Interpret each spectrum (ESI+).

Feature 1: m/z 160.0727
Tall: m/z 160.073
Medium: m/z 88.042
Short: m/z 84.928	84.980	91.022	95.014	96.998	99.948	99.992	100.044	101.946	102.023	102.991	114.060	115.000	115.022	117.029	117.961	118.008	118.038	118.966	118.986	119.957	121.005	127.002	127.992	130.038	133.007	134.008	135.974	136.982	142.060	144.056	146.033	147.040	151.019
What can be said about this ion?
Neutral losses: H2O to 142.060. Formula: undetermined. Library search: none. It comes off at 0.4 min.

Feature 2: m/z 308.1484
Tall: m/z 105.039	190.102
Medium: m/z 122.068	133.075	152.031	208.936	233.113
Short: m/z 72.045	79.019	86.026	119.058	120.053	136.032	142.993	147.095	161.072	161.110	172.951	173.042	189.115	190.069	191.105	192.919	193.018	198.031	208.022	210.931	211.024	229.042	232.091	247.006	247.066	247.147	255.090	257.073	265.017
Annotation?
Neutral losses: C2H5NO2 to 233.113. Fragments with one fitting formula: 79.019 C5H3O+, 72.045 C3H6NO+. Formula: undetermined. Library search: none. It comes off at 0.5 min.

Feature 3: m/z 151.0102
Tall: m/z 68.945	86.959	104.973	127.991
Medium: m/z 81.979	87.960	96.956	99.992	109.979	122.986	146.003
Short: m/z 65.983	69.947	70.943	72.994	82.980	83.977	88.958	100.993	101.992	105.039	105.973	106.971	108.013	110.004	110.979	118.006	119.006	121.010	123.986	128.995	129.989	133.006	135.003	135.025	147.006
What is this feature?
Likely inorganic or metal-containing ion. (p = 0.80). It comes off at 0.4 min.

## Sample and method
Organism: Rivulariaceae (cyanobacteria)
Instrument: maXis
Preparation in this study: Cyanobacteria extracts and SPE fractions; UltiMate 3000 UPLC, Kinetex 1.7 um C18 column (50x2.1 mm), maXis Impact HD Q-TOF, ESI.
Sample: method: C18 reversed phase LC-MS/MS, maXis Q-TOF, ESI
Dataset: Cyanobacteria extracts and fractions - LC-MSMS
